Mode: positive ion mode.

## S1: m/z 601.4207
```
111.039  268
115.078  487
117.091  335 <C6H13O2+>
197.112  394 <C6H17N2O5+>
216.145  255
237.079  353
238.120  258
239.091  679 <C12H15O5+>
273.172  278
331.217  386
371.238  278
389.244  765 <C22H33N2O4+>
408.333  281 <C21H46NO6+ loss of C14H11N>
447.290  755
448.298  824
505.338  999
543.365  281 <C33H51O6+ loss of C2H6N2>
563.378  410
```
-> Ion formula probably C35H57N2O6+. Observed at 7.7 min.

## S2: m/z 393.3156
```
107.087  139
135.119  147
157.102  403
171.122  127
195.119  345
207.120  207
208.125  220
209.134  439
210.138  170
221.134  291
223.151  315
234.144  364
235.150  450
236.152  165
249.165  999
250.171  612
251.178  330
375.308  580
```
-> No annotation. Observed at 8.0 min.

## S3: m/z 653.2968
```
465.224  181
466.229  46
479.242  42
480.250  162
481.256  60
503.244  114
535.269  251
536.275  64
561.246  52
579.259  999 <C34H35N4O5+ loss of C3H6O2>
580.259  280
581.266  104
593.276  42 <C35H37N4O5+ loss of C2H4O2>
594.281  158
595.286  74
621.272  108 <C36H37N4O6+ loss of CH4O>
622.265  57
653.293  454 <precursor>
```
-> Likely formula C37H40N4O7 ([M+H]+, ion C37H41N4O7+). Observed at 8.4 min.
Ranked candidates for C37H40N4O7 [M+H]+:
C=Cc1c2[nH]c(c1C)C=C1N=C(C(=C(O)C(=O)OC)C3=NC(=CC4=NC(=C2)C(C)=C4CC)C(C)=C3C(=O)OC)C(CCC(=O)OC)C1C: 0.13
not listed: 0.87

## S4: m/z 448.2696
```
119.050  31
121.066  25
146.072  33
147.047  67
163.078  63
169.057  32
177.086  31
177.103  28
178.103  26
181.086  132 <C10H13O3+>
188.121  27
194.095  171 <C14H12N+>
209.116  999 <C12H17O3+>
210.121  64
211.121  28
229.120  25
317.036  27
448.276  37
```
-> Ion formula probably C25H38NO6+. Observed at 6.2 min.

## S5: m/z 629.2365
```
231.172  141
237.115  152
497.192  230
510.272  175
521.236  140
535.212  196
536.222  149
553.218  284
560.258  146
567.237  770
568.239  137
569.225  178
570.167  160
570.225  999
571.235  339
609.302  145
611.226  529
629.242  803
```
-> Neutral losses: H2O to 611.226, C5H8O4 to 497.192. Observed at 7.7 min.

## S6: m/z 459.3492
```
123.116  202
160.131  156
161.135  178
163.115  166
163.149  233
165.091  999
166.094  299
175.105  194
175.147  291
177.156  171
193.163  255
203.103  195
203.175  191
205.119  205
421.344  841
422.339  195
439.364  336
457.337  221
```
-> Small ions: 163.149 C12H19+. Observed at 7.4 min.

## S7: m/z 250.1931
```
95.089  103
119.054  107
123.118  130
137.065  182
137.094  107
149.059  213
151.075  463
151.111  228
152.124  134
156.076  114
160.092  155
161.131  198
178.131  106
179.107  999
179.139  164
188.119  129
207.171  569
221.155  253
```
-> Small ions: 123.118 C9H15+. Observed at 6.4 min.

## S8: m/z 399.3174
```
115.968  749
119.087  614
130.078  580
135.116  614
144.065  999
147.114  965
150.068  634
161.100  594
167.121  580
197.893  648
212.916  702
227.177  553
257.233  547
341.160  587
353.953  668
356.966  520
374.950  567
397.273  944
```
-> Small ions: 144.065 C6H10NO3+, 119.087 C9H11+. Observed at 6.8 min.

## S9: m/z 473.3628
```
119.084  191 <C9H11+>
133.101  91 <C10H13+>
145.100  137 <C11H13+>
147.117  103 <C11H15+>
159.116  158 <C12H15+>
175.146  98
177.163  178 <C13H21+>
189.163  999 <C14H21+>
190.167  83
191.181  250
201.162  395
203.182  139
205.193  86
213.162  221 <C16H21+>
215.178  248 <C16H23+>
391.330  131
409.338  109
437.345  90 <C30H45O2+ loss of 2 H2O>
```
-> Likely formula C30H48O4 ([M+H]+, ion C30H49O4+). Class: Prenol lipids. Observed at 6.1 min.
Ranked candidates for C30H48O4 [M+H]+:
Maslinic acid, CC1(C)CCC2(C(=O)O)CCC3(C)C(=CCC4C5(C)CC(O)C(O)C(C)(C)C5CCC43C)C2C1: 0.30
Hederagenin, CC1(C)CCC2(C(=O)O)CCC3(C)C(=CCC4C5(C)CCC(O)C(C)(CO)C5CCC43C)C2C1: 0.13
Pomolic acid, CC1CCC2(C(=O)O)CCC3(C)C(=CCC4C5(C)CCC(O)C(C)(C)C5CCC43C)C2C1(C)O: 0.09
24-hydroxyursolic acid, CC1CCC2(C(=O)O)CCC3(C)C(=CCC4C5(C)CCC(O)C(C)(CO)C5CCC43C)C2C1C: 0.07
Corosolic acid, CC1CCC2(C(=O)O)CCC3(C)C(=CCC4C5(C)CC(O)C(O)C(C)(C)C5CCC43C)C2C1C: 0.07
not listed: 0.34

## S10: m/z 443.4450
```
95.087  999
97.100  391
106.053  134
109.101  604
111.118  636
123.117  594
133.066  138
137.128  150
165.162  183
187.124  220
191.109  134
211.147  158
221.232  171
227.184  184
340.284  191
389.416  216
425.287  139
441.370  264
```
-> Neutral losses: 3 H2O to 389.416. Small ions: 123.117 C9H15+, 109.101 C8H13+, 97.100 C7H13+. Observed at 8.0 min.

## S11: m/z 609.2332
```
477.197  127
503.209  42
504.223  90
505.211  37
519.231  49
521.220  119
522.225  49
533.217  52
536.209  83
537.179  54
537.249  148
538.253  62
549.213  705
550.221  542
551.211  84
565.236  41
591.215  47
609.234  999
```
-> Neutral losses: C2H4O2 to 549.213. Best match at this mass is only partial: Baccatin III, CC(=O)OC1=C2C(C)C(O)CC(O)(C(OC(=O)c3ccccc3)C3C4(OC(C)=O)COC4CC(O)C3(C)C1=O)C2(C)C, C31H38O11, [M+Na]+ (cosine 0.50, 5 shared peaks). Observed at 6.7 min.

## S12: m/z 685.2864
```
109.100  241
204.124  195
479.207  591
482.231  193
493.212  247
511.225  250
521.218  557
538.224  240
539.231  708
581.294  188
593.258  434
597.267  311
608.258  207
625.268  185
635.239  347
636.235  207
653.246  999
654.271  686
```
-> Neutral losses: C2H4O2 to 625.268, C6H10O4 to 539.231. Observed at 7.8 min.

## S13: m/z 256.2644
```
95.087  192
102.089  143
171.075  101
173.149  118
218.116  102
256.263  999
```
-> Ion formula probably C16H34NO+. Observed at 7.2 min.

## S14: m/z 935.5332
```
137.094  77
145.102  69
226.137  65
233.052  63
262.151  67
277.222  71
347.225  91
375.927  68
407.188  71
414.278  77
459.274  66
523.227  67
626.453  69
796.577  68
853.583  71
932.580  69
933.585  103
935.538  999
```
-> Ion formula probably C48H80NaO16+. This ion alone may not settle the call. Observed at 7.9 min.

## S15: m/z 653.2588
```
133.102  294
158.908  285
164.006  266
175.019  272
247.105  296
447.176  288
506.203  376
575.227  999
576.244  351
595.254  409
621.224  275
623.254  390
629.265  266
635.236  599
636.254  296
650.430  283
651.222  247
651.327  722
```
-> Small ions: 133.102 C10H13+. Observed at 6.6 min.

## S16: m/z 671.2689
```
465.191  90
479.209  74
489.191  401
490.196  202 <C27H28N3O6+ loss of C9H11NO3>
506.195  145
507.196  99
520.212  999 <C33H30NO5+ loss of C3H9N3O4>
521.215  314
522.224  135
523.204  274
538.222  360
539.231  116 <C31H31N4O5+ loss of C5H8O4>
603.224  105 <C35H31N4O6+ loss of CH8O3>
623.024  92
635.245  215 <C36H35N4O7+ loss of 2 H2O>
636.251  149
653.257  286 <C36H37N4O8+ loss of H2O>
671.277  139 <precursor>
```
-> Ion formula probably C36H39N4O9+. Observed at 7.1 min.

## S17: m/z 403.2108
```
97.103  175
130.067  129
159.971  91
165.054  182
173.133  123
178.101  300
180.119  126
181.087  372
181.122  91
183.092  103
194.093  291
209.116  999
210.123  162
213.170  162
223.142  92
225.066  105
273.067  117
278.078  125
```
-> [M+H]+ of C23H30O6; best candidate, uncertain: C=CCc1cc(OC)c(OC(C)Cc2cc(OC)c(OC)c(OC)c2)c(OC)c1. Observed at 6.2 min.

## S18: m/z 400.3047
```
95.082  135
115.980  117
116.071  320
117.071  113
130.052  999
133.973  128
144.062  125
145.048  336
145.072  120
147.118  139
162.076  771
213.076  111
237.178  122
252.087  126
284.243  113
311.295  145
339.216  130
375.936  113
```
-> Likely formula C22H41NO5 ([M+H]+, ion C22H42NO5+). Much of the strong signal is not assigned to this ion. Observed at 7.2 min.

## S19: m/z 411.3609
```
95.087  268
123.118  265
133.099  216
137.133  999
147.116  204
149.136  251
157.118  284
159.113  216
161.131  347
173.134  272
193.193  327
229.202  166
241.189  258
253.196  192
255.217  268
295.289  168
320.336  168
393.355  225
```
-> Ion formula probably C29H47O+. Much of the strong signal is not assigned to this ion. Observed at 7.9 min.

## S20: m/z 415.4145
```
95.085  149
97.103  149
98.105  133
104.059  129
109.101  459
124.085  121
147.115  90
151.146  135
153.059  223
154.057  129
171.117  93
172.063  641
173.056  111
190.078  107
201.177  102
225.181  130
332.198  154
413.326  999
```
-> Small ions: 109.101 C8H13+, 95.085 C7H11+. Observed at 7.5 min.

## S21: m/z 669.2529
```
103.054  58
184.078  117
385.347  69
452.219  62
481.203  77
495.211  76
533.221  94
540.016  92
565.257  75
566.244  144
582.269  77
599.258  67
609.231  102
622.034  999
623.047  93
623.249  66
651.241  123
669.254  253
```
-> Neutral losses: H2O to 651.241, C2H4O2 to 609.231. Small ions: 103.054 C8H7+. Observed at 6.6 min.

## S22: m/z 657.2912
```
490.202  64 <C32H28NO4+ loss of C4H13N3O4>
507.234  61 <C30H35O7+ loss of C6H6N4O>
551.251  65
563.268  59
567.240  67
579.254  231
580.254  110
596.297  69
597.273  59 <C34H37N4O6+ loss of C2H4O2>
598.276  95
607.261  171
608.257  56
611.236  103 <C35H35N2O8+ loss of CH6N2>
625.266  93 <C35H37N4O7+ loss of CH4O>
639.272  436
640.282  185
655.283  65
657.289  999
```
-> Ion formula probably C36H41N4O8+. This scan alone may not settle the call. Observed at 7.0 min.

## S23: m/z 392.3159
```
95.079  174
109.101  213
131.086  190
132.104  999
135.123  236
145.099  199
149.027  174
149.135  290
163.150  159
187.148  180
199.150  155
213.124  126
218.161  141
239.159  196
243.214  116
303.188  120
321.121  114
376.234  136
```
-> Ion formula probably C24H42NO3+. Much of the strong signal is not assigned to this ion. Observed at 7.1 min.

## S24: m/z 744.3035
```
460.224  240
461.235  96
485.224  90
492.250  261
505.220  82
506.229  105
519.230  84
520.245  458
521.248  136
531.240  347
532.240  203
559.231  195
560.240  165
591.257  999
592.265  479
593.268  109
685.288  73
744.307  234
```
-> Formula candidates: C38H50NO12S+ (97% of fragment height). Observed at 7.0 min.

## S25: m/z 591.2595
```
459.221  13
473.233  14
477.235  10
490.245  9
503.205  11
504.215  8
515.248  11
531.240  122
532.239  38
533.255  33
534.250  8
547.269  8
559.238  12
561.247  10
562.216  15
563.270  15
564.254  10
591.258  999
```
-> Neutral losses: C2H4O2 to 531.240, C5H8O4 to 459.221. Observed at 8.0 min.

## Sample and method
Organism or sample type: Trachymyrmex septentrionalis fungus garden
Instrument: maXis
Method: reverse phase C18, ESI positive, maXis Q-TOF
Latitude and longitude as deposited: 35.88 N, 78.76 W
Extract: dichloromethane-methanol 2:1
Material: fungus garden
Data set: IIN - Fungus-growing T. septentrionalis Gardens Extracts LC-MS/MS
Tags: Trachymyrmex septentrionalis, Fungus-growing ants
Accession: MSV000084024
